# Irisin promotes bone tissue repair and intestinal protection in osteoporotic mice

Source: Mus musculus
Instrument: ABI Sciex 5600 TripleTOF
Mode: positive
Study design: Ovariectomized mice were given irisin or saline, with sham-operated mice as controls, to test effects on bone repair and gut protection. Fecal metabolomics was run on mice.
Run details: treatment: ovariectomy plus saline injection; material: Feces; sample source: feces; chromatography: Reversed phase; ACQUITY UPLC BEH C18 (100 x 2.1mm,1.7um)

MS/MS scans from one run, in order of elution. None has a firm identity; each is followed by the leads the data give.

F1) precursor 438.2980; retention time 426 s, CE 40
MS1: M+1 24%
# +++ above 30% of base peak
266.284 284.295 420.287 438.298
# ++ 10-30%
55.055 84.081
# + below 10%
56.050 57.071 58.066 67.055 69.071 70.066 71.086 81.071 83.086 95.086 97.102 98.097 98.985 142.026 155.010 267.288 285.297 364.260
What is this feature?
Composition C21H45NO6P+; not identified further.

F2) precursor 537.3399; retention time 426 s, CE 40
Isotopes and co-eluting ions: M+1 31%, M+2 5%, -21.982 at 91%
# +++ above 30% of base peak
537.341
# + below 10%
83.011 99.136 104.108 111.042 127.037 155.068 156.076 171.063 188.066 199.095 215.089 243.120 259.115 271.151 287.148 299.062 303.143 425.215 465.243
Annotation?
Tentatively CC(C)(C)CC(C)(C)c1ccc(OCCOCCOCCOCCOCCOCCOCCO)cc1 (C28H50O8, [M+Na]+). Class: Benzene and substituted derivatives. Estimated probability 0.63.
Structure candidates for C28H50O8 [M+Na]+, most likely first: CC(C)(C)CC(C)(C)c1ccc(OCCOCCOCCOCCOCCOCCOCCO)cc1, p=0.63; something else, p=0.37
Assigned peaks: 83.011 C2H4NaO2+; 111.042 C4H8NaO2+; 127.037 C4H8NaO3+; 155.068 C6H12NaO3+; 171.063 C6H12NaO4+; 199.095 C8H16NaO4+; 215.089 C8H16NaO5+; 259.115 C10H20NaO6+; 271.151 C21H19+; 287.148 C12H24NaO6+; 303.143 C12H24NaO7+; 425.215 C20H34NaO8+; 537.341 C28H50NaO8+ (precursor)

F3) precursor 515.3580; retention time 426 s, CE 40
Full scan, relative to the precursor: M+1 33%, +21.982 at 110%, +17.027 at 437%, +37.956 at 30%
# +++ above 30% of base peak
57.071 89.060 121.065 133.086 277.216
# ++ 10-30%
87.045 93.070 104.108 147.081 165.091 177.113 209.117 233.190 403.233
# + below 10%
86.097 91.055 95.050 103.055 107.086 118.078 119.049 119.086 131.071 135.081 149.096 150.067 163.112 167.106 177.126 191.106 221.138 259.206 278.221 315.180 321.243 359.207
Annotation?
[M+H]+ of C28H50O8, probably CC(C)(C)CC(C)(C)c1ccc(OCCOCCOCCOCCOCCOCCOCCO)cc1. Estimated probability 0.71.
Structure candidates for C28H50O8 [M+H]+, most likely first: CC(C)(C)CC(C)(C)c1ccc(OCCOCCOCCOCCOCCOCCOCCO)cc1, p=0.71; something else, p=0.29
Assigned peaks: 57.071 C4H9+ (piece *C(C)(C)C); 87.045 C4H7O2+; 91.055 C7H7+; 93.070 C7H9+; 95.050 C6H7O+; 119.049 C8H7O+; 119.086 C9H11+; 121.065 C8H9O+; 147.081 C10H11O+; 165.091 C10H13O2+; 209.117 C12H17O3+; 277.216 C18H29O2+ (piece *CCOCCOc1ccc(C(C)(C)CC(C)(C)C)cc1); 321.243 C20H33O3+ (piece *CCOCCOCCOc1ccc(C(C)(C)CC(C)(C)C)cc1); 359.207 C18H31O7+; 403.233 C20H35O8+ (piece *c1ccc(OCCOCCOCCOCCOCCOCCOCCO)cc1)

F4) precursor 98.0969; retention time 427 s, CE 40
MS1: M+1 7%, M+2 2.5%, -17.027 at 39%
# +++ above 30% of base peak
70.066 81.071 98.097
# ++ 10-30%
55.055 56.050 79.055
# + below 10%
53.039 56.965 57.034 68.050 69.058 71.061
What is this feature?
C6H12N+; most likely C6H11N as [M+H]+. No structure assigned. Estimated probability 0.73.
Assigned peaks: 53.039 C4H5+ (C2H7N lost); 55.055 C4H7+ (C2H5N lost); 56.050 C3H6N+ (C3H6 lost); 70.066 C4H8N+ (C2H4 lost); 81.071 C6H9+ (NH3 lost); 98.097 C6H12N+ (precursor)

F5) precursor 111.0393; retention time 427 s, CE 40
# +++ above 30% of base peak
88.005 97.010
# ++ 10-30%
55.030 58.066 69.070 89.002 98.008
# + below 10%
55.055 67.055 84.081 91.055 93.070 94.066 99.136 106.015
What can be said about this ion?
No confident formula. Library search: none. The spectrum may be mixed.

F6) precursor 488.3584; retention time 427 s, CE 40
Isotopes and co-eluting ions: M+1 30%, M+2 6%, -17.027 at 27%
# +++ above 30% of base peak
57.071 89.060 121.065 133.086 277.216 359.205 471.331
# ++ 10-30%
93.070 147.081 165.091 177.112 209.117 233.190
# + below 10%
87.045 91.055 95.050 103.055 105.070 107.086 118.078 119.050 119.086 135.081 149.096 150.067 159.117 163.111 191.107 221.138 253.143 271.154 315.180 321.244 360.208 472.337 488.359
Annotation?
Composition C26H50NO7+; not identified further. Estimated probability 1.00.
Assigned peaks: 57.071 C4H9+; 87.045 C4H7O2+; 91.055 C7H7+; 93.070 C7H9+; 95.050 C6H7O+; 119.050 C8H7O+; 119.086 C9H11+; 121.065 C8H9O+; 147.081 C10H11O+; 165.091 C10H13O2+; 209.117 C12H17O3+; 233.190 C16H25O+; 271.154 C14H23O5+; 471.331 C26H47O7+ (NH3 lost); 488.359 C26H50NO7+ (precursor)

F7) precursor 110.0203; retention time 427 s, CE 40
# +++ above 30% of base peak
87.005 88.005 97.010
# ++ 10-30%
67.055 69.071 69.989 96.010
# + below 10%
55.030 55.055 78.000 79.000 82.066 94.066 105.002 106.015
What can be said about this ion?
No confident formula. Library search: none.

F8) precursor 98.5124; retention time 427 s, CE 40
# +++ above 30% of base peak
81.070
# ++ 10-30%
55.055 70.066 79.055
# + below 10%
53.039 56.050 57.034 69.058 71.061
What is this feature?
No confident formula. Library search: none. The spectrum may be mixed.

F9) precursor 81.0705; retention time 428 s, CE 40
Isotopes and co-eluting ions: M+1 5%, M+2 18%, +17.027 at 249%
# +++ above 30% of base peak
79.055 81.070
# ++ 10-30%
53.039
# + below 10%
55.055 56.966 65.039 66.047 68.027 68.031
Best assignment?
Composition C6H9+; not identified further.

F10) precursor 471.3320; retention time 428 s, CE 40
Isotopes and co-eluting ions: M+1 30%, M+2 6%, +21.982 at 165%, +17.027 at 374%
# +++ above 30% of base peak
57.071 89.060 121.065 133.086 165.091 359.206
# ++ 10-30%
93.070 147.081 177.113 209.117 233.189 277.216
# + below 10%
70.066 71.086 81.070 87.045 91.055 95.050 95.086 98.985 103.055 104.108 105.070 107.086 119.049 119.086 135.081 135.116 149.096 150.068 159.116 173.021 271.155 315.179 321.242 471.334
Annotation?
[M+H]+ of C26H46O7, probably CC(C)(C)CC(C)(C)c1ccc(OCCOCCOCCOCCOCCOCCO)cc1. Estimated probability 0.75.
Structure candidates for C26H46O7 [M+H]+, most likely first: CC(C)(C)CC(C)(C)c1ccc(OCCOCCOCCOCCOCCOCCO)cc1, p=0.75; something else, p=0.25
Assigned peaks: 57.071 C4H9+ (piece *C(C)(C)C); 87.045 C4H7O2+; 91.055 C7H7+; 93.070 C7H9+; 95.050 C6H7O+; 95.086 C7H11+; 103.055 C8H7+; 119.049 C8H7O+; 119.086 C9H11+; 121.065 C8H9O+; 135.081 C9H11O+; 147.081 C10H11O+; 149.096 C10H13O+; 165.091 C10H13O2+; 209.117 C12H17O3+; 271.155 C14H23O5+; 277.216 C18H29O2+ (piece *CCOCCOc1ccc(C(C)(C)CC(C)(C)C)cc1); 471.334 C26H47O7+ (precursor)

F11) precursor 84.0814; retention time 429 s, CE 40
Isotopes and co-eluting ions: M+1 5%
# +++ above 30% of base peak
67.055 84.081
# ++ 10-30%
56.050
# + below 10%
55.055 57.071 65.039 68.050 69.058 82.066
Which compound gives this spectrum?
C5H10N+; most likely C5H9N as [M+H]+. No structure assigned. Estimated probability 0.83.
Assigned peaks: 56.050 C3H6N+ (C2H4 lost); 57.071 C4H9+ (HCN lost); 67.055 C5H7+ (NH3 lost); 84.081 C5H10N+ (precursor)

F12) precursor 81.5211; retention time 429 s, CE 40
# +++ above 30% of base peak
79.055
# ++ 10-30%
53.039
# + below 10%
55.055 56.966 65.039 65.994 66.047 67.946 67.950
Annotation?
No confident formula. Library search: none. The spectrum may be mixed.

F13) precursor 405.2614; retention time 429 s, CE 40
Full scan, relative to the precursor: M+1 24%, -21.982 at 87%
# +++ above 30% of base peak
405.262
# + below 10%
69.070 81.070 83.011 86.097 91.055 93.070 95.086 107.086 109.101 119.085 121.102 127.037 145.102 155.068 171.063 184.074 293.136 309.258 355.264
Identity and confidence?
Fragments with one fitting formula: 145.102 C11H13+, 121.102 C9H13+, 119.085 C9H11+, 109.101 C8H13+, 107.086 C8H11+, 95.086 C7H11+, 93.070 C7H9+, 91.055 C7H7+, 86.097 C5H12N+, 81.070 C6H9+, 69.070 C5H9+. Possible markers: 91.055 (benzyl or tropylium). No confident formula. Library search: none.

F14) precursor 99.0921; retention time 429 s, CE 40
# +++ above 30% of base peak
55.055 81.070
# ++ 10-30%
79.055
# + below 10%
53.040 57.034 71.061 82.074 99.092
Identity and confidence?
Fragments with one fitting formula: 71.061 C3H7N2+, 55.055 C4H7+. No confident formula. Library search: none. The spectrum may be mixed.

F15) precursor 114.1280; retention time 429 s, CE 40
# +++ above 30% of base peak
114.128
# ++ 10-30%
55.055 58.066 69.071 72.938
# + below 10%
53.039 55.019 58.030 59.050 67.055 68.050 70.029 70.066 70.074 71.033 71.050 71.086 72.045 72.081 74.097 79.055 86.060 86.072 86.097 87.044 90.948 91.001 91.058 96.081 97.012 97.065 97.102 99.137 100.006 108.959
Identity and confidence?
Best ion formula, uncertain: C7H16N+. The call may need more than this one scan. Estimated probability 0.84. The spectrum may be mixed.
Structure candidates for C7H15N [M+H]+, most likely first: Azocane, C1CCCNCCC1, p=0.09; 2,6-Dimethylpiperidine, CC1CCCC(C)N1, p=0.04; 2-ethylpiperidine, CCC1CCCCN1, p=0.03; 2,4-dimethylpiperidine, CC1CCNC(C)C1, p=0.03; something else, p=0.81
Assigned peaks: 55.055 C4H7+ (C3H9N lost); 58.066 C3H8N+ (C4H8 lost); 69.071 C5H9+ (C2H7N lost); 70.066 C4H8N+ (C3H8 lost); 72.081 C4H10N+ (C3H6 lost); 86.097 C5H12N+ (C2H4 lost); 97.102 C7H13+ (NH3 lost); 114.128 C7H16N+ (precursor)

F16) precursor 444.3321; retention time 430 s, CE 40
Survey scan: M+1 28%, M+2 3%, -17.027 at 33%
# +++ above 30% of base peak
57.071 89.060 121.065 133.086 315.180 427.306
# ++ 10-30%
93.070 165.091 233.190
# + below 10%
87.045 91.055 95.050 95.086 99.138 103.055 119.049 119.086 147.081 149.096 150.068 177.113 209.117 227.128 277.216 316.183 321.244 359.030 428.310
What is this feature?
[M+NH4]+ of C24H42O6, probably CC(C)(C)CC(C)(C)c1ccc(OCCOCCOCCOCCOCCO)cc1. Class: Benzene and substituted derivatives. Estimated probability 0.76.
Structure candidates for C24H42O6 [M+NH4]+, most likely first: CC(C)(C)CC(C)(C)c1ccc(OCCOCCOCCOCCOCCO)cc1, p=0.76; something else, p=0.24
Assigned peaks: 57.071 C4H9+ (piece *C(C)(C)C); 93.070 C7H9+; 121.065 C8H9O+; 147.081 C10H11O+; 165.091 C10H13O2+; 209.117 C12H17O3+; 233.190 C16H25O+ (piece *CCOc1ccc(C(C)(C)CC(C)(C)C)cc1); 315.180 C16H27O6+ (piece *c1ccc(OCCOCCOCCOCCOCCO)cc1); 427.306 C24H43O6+ (NH3 lost)
